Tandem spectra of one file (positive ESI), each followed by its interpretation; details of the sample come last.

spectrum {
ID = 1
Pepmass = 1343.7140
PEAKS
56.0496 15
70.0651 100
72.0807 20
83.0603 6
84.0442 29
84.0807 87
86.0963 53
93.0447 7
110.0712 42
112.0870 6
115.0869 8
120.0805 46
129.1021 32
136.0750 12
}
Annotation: By mass alone: 129.1021 C6H13N2O+, 120.0805 C8H10N+, 115.0869 C5H11N2O+, 112.0870 C5H10N3+, 110.0712 C5H8N3+, 93.0447 C5H5N2+, 86.0963 C5H12N+, 84.0807 C5H10N+, 84.0442 C4H6NO+, 83.0603 C4H7N2+, 72.0807 C4H10N+, 70.0651 C4H8N+, 56.0496 C3H6N+. Possible markers: 120.0805 (phenylalanine immonium), 110.0712 (histidine immonium), 86.0963 (leucine or isoleucine immonium). No confident formula. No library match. RT 290 s.

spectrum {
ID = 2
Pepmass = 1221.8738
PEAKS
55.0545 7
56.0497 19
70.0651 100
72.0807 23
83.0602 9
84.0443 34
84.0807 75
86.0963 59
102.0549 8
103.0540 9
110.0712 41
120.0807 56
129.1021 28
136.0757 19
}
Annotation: By mass alone: 136.0757 C8H10NO+, 129.1021 C6H13N2O+, 120.0807 C8H10N+, 110.0712 C5H8N3+, 103.0540 C8H7+, 102.0549 C4H8NO2+, 86.0963 C5H12N+, 84.0807 C5H10N+, 84.0443 C4H6NO+, 83.0602 C4H7N2+, 72.0807 C4H10N+, 70.0651 C4H8N+, 56.0497 C3H6N+, 55.0545 C4H7+. Possible markers: 136.0757 (tyrosine immonium), 120.0807 (phenylalanine immonium), 110.0712 (histidine immonium). No confident formula. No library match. RT 291 s.

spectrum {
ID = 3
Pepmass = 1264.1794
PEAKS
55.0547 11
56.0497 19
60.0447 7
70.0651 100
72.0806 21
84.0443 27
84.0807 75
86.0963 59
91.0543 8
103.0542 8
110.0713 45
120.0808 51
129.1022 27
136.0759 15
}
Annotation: By mass alone: 136.0759 C8H10NO+, 129.1022 C6H13N2O+, 120.0808 C8H10N+, 110.0713 C5H8N3+, 103.0542 C8H7+, 91.0543 C7H7+, 86.0963 C5H12N+, 84.0807 C5H10N+, 84.0443 C4H6NO+, 72.0806 C4H10N+, 70.0651 C4H8N+, 60.0447 C2H6NO+, 56.0497 C3H6N+, 55.0547 C4H7+. Possible markers: 120.0808 (phenylalanine immonium), 110.0713 (histidine immonium), 86.0963 (leucine or isoleucine immonium). No confident formula. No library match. RT 291 s.

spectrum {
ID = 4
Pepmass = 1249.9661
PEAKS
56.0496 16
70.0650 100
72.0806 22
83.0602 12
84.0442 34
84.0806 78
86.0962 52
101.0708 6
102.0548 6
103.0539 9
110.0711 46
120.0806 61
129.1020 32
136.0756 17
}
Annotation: By mass alone: 136.0756 C8H10NO+, 129.1020 C6H13N2O+, 120.0806 C8H10N+, 110.0711 C5H8N3+, 103.0539 C8H7+, 102.0548 C4H8NO2+, 101.0708 C4H9N2O+, 86.0962 C5H12N+, 84.0806 C5H10N+, 84.0442 C4H6NO+, 83.0602 C4H7N2+, 72.0806 C4H10N+, 70.0650 C4H8N+, 56.0496 C3H6N+. Possible markers: 136.0756 (tyrosine immonium), 120.0806 (phenylalanine immonium), 110.0711 (histidine immonium). No confident formula. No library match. RT 292 s.

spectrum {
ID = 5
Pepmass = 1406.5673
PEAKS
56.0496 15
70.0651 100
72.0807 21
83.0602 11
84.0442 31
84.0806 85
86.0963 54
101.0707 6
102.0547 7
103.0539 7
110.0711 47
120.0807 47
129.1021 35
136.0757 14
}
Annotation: By mass alone: 136.0757 C8H10NO+, 129.1021 C6H13N2O+, 120.0807 C8H10N+, 110.0711 C5H8N3+, 103.0539 C8H7+, 102.0547 C4H8NO2+, 101.0707 C4H9N2O+, 86.0963 C5H12N+, 84.0806 C5H10N+, 84.0442 C4H6NO+, 83.0602 C4H7N2+, 72.0807 C4H10N+, 70.0651 C4H8N+, 56.0496 C3H6N+. Possible markers: 120.0807 (phenylalanine immonium), 110.0711 (histidine immonium), 86.0963 (leucine or isoleucine immonium). No confident formula. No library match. RT 292 s.

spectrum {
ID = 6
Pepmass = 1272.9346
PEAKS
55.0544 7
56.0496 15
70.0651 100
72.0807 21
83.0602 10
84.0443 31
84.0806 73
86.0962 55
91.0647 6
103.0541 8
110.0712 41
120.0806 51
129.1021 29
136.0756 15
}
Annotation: By mass alone: 136.0756 C8H10NO+, 129.1021 C6H13N2O+, 120.0806 C8H10N+, 110.0712 C5H8N3+, 103.0541 C8H7+, 86.0962 C5H12N+, 84.0806 C5H10N+, 84.0443 C4H6NO+, 83.0602 C4H7N2+, 72.0807 C4H10N+, 70.0651 C4H8N+, 56.0496 C3H6N+, 55.0544 C4H7+. Possible markers: 136.0756 (tyrosine immonium), 120.0806 (phenylalanine immonium), 110.0712 (histidine immonium). No confident formula. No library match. RT 292 s.

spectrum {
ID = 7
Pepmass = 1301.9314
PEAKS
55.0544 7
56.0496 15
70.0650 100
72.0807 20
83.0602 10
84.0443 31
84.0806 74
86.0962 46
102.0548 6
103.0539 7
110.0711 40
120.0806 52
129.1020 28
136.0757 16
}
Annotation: By mass alone: 136.0757 C8H10NO+, 129.1020 C6H13N2O+, 120.0806 C8H10N+, 110.0711 C5H8N3+, 103.0539 C8H7+, 102.0548 C4H8NO2+, 86.0962 C5H12N+, 84.0806 C5H10N+, 84.0443 C4H6NO+, 83.0602 C4H7N2+, 72.0807 C4H10N+, 70.0650 C4H8N+, 56.0496 C3H6N+, 55.0544 C4H7+. Possible markers: 136.0757 (tyrosine immonium), 120.0806 (phenylalanine immonium), 110.0711 (histidine immonium). No confident formula. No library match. RT 292 s.

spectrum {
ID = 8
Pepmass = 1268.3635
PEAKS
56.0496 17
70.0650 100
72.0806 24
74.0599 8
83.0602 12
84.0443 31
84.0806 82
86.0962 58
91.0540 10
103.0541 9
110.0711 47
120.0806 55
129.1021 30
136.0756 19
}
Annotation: By mass alone: 136.0756 C8H10NO+, 129.1021 C6H13N2O+, 120.0806 C8H10N+, 110.0711 C5H8N3+, 103.0541 C8H7+, 91.0540 C7H7+, 86.0962 C5H12N+, 84.0806 C5H10N+, 84.0443 C4H6NO+, 83.0602 C4H7N2+, 74.0599 C3H8NO+, 72.0806 C4H10N+, 70.0650 C4H8N+, 56.0496 C3H6N+. Possible markers: 136.0756 (tyrosine immonium), 120.0806 (phenylalanine immonium), 110.0711 (histidine immonium). No confident formula. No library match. RT 293 s.

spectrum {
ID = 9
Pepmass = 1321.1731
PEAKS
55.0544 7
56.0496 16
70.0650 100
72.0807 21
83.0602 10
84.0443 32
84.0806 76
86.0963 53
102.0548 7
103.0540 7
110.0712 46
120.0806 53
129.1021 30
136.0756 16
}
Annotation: By mass alone: 136.0756 C8H10NO+, 129.1021 C6H13N2O+, 120.0806 C8H10N+, 110.0712 C5H8N3+, 103.0540 C8H7+, 102.0548 C4H8NO2+, 86.0963 C5H12N+, 84.0806 C5H10N+, 84.0443 C4H6NO+, 83.0602 C4H7N2+, 72.0807 C4H10N+, 70.0650 C4H8N+, 56.0496 C3H6N+, 55.0544 C4H7+. Possible markers: 136.0756 (tyrosine immonium), 120.0806 (phenylalanine immonium), 110.0712 (histidine immonium). No confident formula. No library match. RT 293 s.

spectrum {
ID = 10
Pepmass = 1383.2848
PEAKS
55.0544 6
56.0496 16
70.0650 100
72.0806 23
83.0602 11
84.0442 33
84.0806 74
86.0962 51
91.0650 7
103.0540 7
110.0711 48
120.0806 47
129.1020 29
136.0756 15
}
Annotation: By mass alone: 136.0756 C8H10NO+, 129.1020 C6H13N2O+, 120.0806 C8H10N+, 110.0711 C5H8N3+, 103.0540 C8H7+, 86.0962 C5H12N+, 84.0806 C5H10N+, 84.0442 C4H6NO+, 83.0602 C4H7N2+, 72.0806 C4H10N+, 70.0650 C4H8N+, 56.0496 C3H6N+, 55.0544 C4H7+. Possible markers: 120.0806 (phenylalanine immonium), 110.0711 (histidine immonium), 86.0962 (leucine or isoleucine immonium). No confident formula. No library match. RT 294 s.

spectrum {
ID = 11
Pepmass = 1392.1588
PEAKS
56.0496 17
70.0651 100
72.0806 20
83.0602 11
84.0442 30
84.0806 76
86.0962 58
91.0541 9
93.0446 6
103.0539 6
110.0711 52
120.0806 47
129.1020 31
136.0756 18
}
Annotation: By mass alone: 136.0756 C8H10NO+, 129.1020 C6H13N2O+, 120.0806 C8H10N+, 110.0711 C5H8N3+, 103.0539 C8H7+, 93.0446 C5H5N2+, 91.0541 C7H7+, 86.0962 C5H12N+, 84.0806 C5H10N+, 84.0442 C4H6NO+, 83.0602 C4H7N2+, 72.0806 C4H10N+, 70.0651 C4H8N+, 56.0496 C3H6N+. Possible markers: 136.0756 (tyrosine immonium), 120.0806 (phenylalanine immonium), 110.0711 (histidine immonium). No confident formula. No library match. RT 294 s.

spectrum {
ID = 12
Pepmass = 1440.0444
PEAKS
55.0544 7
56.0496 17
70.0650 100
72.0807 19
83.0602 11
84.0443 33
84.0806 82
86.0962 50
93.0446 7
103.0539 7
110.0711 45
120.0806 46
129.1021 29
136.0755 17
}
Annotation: By mass alone: 136.0755 C8H10NO+, 129.1021 C6H13N2O+, 120.0806 C8H10N+, 110.0711 C5H8N3+, 103.0539 C8H7+, 93.0446 C5H5N2+, 86.0962 C5H12N+, 84.0806 C5H10N+, 84.0443 C4H6NO+, 83.0602 C4H7N2+, 72.0807 C4H10N+, 70.0650 C4H8N+, 56.0496 C3H6N+, 55.0544 C4H7+. Possible markers: 136.0755 (tyrosine immonium), 120.0806 (phenylalanine immonium), 110.0711 (histidine immonium). No confident formula. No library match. RT 295 s.

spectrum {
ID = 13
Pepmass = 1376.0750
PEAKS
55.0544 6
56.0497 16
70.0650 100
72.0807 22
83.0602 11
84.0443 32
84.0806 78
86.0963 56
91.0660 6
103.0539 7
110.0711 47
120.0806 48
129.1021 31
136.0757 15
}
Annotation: By mass alone: 136.0757 C8H10NO+, 129.1021 C6H13N2O+, 120.0806 C8H10N+, 110.0711 C5H8N3+, 103.0539 C8H7+, 86.0963 C5H12N+, 84.0806 C5H10N+, 84.0443 C4H6NO+, 83.0602 C4H7N2+, 72.0807 C4H10N+, 70.0650 C4H8N+, 56.0497 C3H6N+, 55.0544 C4H7+. Possible markers: 120.0806 (phenylalanine immonium), 110.0711 (histidine immonium), 86.0963 (leucine or isoleucine immonium). No confident formula. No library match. RT 295 s.

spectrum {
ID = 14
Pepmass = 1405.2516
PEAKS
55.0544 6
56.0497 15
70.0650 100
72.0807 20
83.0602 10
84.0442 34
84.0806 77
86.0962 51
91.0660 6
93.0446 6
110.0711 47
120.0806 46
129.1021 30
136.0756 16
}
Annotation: By mass alone: 136.0756 C8H10NO+, 129.1021 C6H13N2O+, 120.0806 C8H10N+, 110.0711 C5H8N3+, 93.0446 C5H5N2+, 86.0962 C5H12N+, 84.0806 C5H10N+, 84.0442 C4H6NO+, 83.0602 C4H7N2+, 72.0807 C4H10N+, 70.0650 C4H8N+, 56.0497 C3H6N+, 55.0544 C4H7+. Possible markers: 136.0756 (tyrosine immonium), 120.0806 (phenylalanine immonium), 110.0711 (histidine immonium). No confident formula. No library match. RT 295 s.

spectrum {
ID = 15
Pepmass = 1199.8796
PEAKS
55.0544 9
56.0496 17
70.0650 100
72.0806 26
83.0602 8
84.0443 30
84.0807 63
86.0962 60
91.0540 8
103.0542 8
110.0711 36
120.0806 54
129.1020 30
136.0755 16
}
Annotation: By mass alone: 136.0755 C8H10NO+, 129.1020 C6H13N2O+, 120.0806 C8H10N+, 110.0711 C5H8N3+, 103.0542 C8H7+, 91.0540 C7H7+, 86.0962 C5H12N+, 84.0807 C5H10N+, 84.0443 C4H6NO+, 83.0602 C4H7N2+, 72.0806 C4H10N+, 70.0650 C4H8N+, 56.0496 C3H6N+, 55.0544 C4H7+. Possible markers: 136.0755 (tyrosine immonium), 120.0806 (phenylalanine immonium), 110.0711 (histidine immonium). No confident formula. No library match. RT 296 s.

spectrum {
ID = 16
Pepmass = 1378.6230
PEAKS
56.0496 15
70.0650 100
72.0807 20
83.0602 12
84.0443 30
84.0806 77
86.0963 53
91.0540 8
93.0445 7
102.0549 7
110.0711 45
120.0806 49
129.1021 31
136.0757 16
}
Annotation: By mass alone: 136.0757 C8H10NO+, 129.1021 C6H13N2O+, 120.0806 C8H10N+, 110.0711 C5H8N3+, 102.0549 C4H8NO2+, 93.0445 C5H5N2+, 91.0540 C7H7+, 86.0963 C5H12N+, 84.0806 C5H10N+, 84.0443 C4H6NO+, 83.0602 C4H7N2+, 72.0807 C4H10N+, 70.0650 C4H8N+, 56.0496 C3H6N+. Possible markers: 136.0757 (tyrosine immonium), 120.0806 (phenylalanine immonium), 110.0711 (histidine immonium). No confident formula. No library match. RT 296 s.

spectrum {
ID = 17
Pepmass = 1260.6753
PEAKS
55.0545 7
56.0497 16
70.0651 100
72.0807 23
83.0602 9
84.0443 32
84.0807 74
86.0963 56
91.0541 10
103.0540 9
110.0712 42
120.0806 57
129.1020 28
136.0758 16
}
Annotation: By mass alone: 136.0758 C8H10NO+, 129.1020 C6H13N2O+, 120.0806 C8H10N+, 110.0712 C5H8N3+, 103.0540 C8H7+, 91.0541 C7H7+, 86.0963 C5H12N+, 84.0807 C5H10N+, 84.0443 C4H6NO+, 83.0602 C4H7N2+, 72.0807 C4H10N+, 70.0651 C4H8N+, 56.0497 C3H6N+, 55.0545 C4H7+. Possible markers: 136.0758 (tyrosine immonium), 120.0806 (phenylalanine immonium), 110.0712 (histidine immonium). No confident formula. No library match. RT 296 s.

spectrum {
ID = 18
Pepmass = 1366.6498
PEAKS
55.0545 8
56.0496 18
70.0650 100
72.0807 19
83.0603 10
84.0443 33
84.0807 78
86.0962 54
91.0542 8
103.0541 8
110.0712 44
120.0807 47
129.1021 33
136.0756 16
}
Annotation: By mass alone: 136.0756 C8H10NO+, 129.1021 C6H13N2O+, 120.0807 C8H10N+, 110.0712 C5H8N3+, 103.0541 C8H7+, 91.0542 C7H7+, 86.0962 C5H12N+, 84.0807 C5H10N+, 84.0443 C4H6NO+, 83.0603 C4H7N2+, 72.0807 C4H10N+, 70.0650 C4H8N+, 56.0496 C3H6N+, 55.0545 C4H7+. Possible markers: 136.0756 (tyrosine immonium), 120.0807 (phenylalanine immonium), 110.0712 (histidine immonium). No confident formula. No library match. RT 296 s.

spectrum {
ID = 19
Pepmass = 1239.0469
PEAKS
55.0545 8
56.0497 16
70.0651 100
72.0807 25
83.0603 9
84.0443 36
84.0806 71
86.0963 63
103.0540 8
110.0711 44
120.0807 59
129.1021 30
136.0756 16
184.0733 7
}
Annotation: By mass alone: 136.0756 C8H10NO+, 129.1021 C6H13N2O+, 120.0807 C8H10N+, 110.0711 C5H8N3+, 103.0540 C8H7+, 86.0963 C5H12N+, 84.0806 C5H10N+, 84.0443 C4H6NO+, 83.0603 C4H7N2+, 72.0807 C4H10N+, 70.0651 C4H8N+, 56.0497 C3H6N+, 55.0545 C4H7+. Possible markers: 136.0756 (tyrosine immonium), 120.0807 (phenylalanine immonium), 110.0711 (histidine immonium). No confident formula. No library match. RT 296 s.

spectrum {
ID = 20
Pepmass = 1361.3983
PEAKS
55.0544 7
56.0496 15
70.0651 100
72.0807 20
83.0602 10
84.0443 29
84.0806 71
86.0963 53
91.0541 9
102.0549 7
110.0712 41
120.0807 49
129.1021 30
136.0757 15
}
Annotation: By mass alone: 136.0757 C8H10NO+, 129.1021 C6H13N2O+, 120.0807 C8H10N+, 110.0712 C5H8N3+, 102.0549 C4H8NO2+, 91.0541 C7H7+, 86.0963 C5H12N+, 84.0806 C5H10N+, 84.0443 C4H6NO+, 83.0602 C4H7N2+, 72.0807 C4H10N+, 70.0651 C4H8N+, 56.0496 C3H6N+, 55.0544 C4H7+. Possible markers: 136.0757 (tyrosine immonium), 120.0807 (phenylalanine immonium), 110.0712 (histidine immonium). No confident formula. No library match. RT 297 s.

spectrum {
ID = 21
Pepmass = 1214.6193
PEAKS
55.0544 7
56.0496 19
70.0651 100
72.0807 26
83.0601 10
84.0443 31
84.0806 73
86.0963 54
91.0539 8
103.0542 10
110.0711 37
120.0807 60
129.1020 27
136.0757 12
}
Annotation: By mass alone: 136.0757 C8H10NO+, 129.1020 C6H13N2O+, 120.0807 C8H10N+, 110.0711 C5H8N3+, 103.0542 C8H7+, 91.0539 C7H7+, 86.0963 C5H12N+, 84.0806 C5H10N+, 84.0443 C4H6NO+, 83.0601 C4H7N2+, 72.0807 C4H10N+, 70.0651 C4H8N+, 56.0496 C3H6N+, 55.0544 C4H7+. Possible markers: 120.0807 (phenylalanine immonium), 110.0711 (histidine immonium), 84.0806 (lysine or pipecolate immonium). No confident formula. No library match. RT 297 s.

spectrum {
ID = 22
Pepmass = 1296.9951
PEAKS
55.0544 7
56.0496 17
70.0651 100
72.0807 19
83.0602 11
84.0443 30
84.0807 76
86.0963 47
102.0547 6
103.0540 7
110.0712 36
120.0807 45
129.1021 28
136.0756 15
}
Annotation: By mass alone: 136.0756 C8H10NO+, 129.1021 C6H13N2O+, 120.0807 C8H10N+, 110.0712 C5H8N3+, 103.0540 C8H7+, 102.0547 C4H8NO2+, 86.0963 C5H12N+, 84.0807 C5H10N+, 84.0443 C4H6NO+, 83.0602 C4H7N2+, 72.0807 C4H10N+, 70.0651 C4H8N+, 56.0496 C3H6N+, 55.0544 C4H7+. Possible markers: 120.0807 (phenylalanine immonium), 110.0712 (histidine immonium), 86.0963 (leucine or isoleucine immonium). No confident formula. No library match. RT 297 s.

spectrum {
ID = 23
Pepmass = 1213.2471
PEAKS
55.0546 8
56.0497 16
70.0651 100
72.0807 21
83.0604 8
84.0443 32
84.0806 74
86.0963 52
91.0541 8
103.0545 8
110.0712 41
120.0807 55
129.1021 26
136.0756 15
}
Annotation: By mass alone: 136.0756 C8H10NO+, 129.1021 C6H13N2O+, 120.0807 C8H10N+, 110.0712 C5H8N3+, 103.0545 C8H7+, 91.0541 C7H7+, 86.0963 C5H12N+, 84.0806 C5H10N+, 84.0443 C4H6NO+, 83.0604 C4H7N2+, 72.0807 C4H10N+, 70.0651 C4H8N+, 56.0497 C3H6N+, 55.0546 C4H7+. Possible markers: 136.0756 (tyrosine immonium), 120.0807 (phenylalanine immonium), 110.0712 (histidine immonium). No confident formula. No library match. RT 297 s.

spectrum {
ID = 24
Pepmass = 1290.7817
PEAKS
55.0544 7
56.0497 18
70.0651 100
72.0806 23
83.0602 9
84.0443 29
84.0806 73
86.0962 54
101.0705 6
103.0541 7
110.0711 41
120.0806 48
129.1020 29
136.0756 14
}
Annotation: By mass alone: 136.0756 C8H10NO+, 129.1020 C6H13N2O+, 120.0806 C8H10N+, 110.0711 C5H8N3+, 103.0541 C8H7+, 101.0705 C4H9N2O+, 86.0962 C5H12N+, 84.0806 C5H10N+, 84.0443 C4H6NO+, 83.0602 C4H7N2+, 72.0806 C4H10N+, 70.0651 C4H8N+, 56.0497 C3H6N+, 55.0544 C4H7+. Possible markers: 120.0806 (phenylalanine immonium), 110.0711 (histidine immonium), 84.0806 (lysine or pipecolate immonium). No confident formula. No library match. RT 298 s.

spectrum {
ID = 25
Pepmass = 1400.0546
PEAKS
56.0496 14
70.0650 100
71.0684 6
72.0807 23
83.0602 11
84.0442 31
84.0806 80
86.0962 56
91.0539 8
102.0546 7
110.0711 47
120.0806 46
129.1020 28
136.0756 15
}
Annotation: By mass alone: 136.0756 C8H10NO+, 129.1020 C6H13N2O+, 120.0806 C8H10N+, 110.0711 C5H8N3+, 102.0546 C4H8NO2+, 91.0539 C7H7+, 86.0962 C5H12N+, 84.0806 C5H10N+, 84.0442 C4H6NO+, 83.0602 C4H7N2+, 72.0807 C4H10N+, 70.0650 C4H8N+, 56.0496 C3H6N+. Possible markers: 136.0756 (tyrosine immonium), 120.0806 (phenylalanine immonium), 110.0711 (histidine immonium). No confident formula. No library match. RT 298 s.

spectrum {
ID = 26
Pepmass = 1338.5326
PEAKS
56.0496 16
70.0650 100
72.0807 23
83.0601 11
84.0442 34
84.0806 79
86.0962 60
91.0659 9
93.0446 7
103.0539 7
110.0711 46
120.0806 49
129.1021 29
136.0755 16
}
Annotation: By mass alone: 136.0755 C8H10NO+, 129.1021 C6H13N2O+, 120.0806 C8H10N+, 110.0711 C5H8N3+, 103.0539 C8H7+, 93.0446 C5H5N2+, 86.0962 C5H12N+, 84.0806 C5H10N+, 84.0442 C4H6NO+, 83.0601 C4H7N2+, 72.0807 C4H10N+, 70.0650 C4H8N+, 56.0496 C3H6N+. Possible markers: 136.0755 (tyrosine immonium), 120.0806 (phenylalanine immonium), 110.0711 (histidine immonium). No confident formula. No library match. RT 298 s.

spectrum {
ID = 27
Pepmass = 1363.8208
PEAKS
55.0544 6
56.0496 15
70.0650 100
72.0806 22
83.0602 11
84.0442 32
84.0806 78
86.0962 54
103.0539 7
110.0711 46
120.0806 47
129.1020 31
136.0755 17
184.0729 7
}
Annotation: By mass alone: 136.0755 C8H10NO+, 129.1020 C6H13N2O+, 120.0806 C8H10N+, 110.0711 C5H8N3+, 103.0539 C8H7+, 86.0962 C5H12N+, 84.0806 C5H10N+, 84.0442 C4H6NO+, 83.0602 C4H7N2+, 72.0806 C4H10N+, 70.0650 C4H8N+, 56.0496 C3H6N+, 55.0544 C4H7+. Possible markers: 136.0755 (tyrosine immonium), 120.0806 (phenylalanine immonium), 110.0711 (histidine immonium). No confident formula. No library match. RT 298 s.

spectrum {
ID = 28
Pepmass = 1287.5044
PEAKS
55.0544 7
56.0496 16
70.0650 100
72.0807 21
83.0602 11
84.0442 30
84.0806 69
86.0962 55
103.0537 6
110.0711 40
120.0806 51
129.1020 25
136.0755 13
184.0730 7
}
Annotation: By mass alone: 136.0755 C8H10NO+, 129.1020 C6H13N2O+, 120.0806 C8H10N+, 110.0711 C5H8N3+, 103.0537 C8H7+, 86.0962 C5H12N+, 84.0806 C5H10N+, 84.0442 C4H6NO+, 83.0602 C4H7N2+, 72.0807 C4H10N+, 70.0650 C4H8N+, 56.0496 C3H6N+, 55.0544 C4H7+. Possible markers: 120.0806 (phenylalanine immonium), 110.0711 (histidine immonium), 84.0806 (lysine or pipecolate immonium). No confident formula. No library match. RT 298 s.

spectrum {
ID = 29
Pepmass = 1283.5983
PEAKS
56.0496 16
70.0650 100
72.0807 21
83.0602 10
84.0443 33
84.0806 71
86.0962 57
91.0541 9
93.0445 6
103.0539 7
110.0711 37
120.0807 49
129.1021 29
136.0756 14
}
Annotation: By mass alone: 136.0756 C8H10NO+, 129.1021 C6H13N2O+, 120.0807 C8H10N+, 110.0711 C5H8N3+, 103.0539 C8H7+, 93.0445 C5H5N2+, 91.0541 C7H7+, 86.0962 C5H12N+, 84.0806 C5H10N+, 84.0443 C4H6NO+, 83.0602 C4H7N2+, 72.0807 C4H10N+, 70.0650 C4H8N+, 56.0496 C3H6N+. Possible markers: 120.0807 (phenylalanine immonium), 110.0711 (histidine immonium), 84.0806 (lysine or pipecolate immonium). No confident formula. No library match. RT 299 s.

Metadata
Sample origin: Mus musculus
Mass spectrometer: Q Exactive
Extract: 70% methanol
Material: blood serum
Title: BAAT knockout mouse metabolome
MassIVE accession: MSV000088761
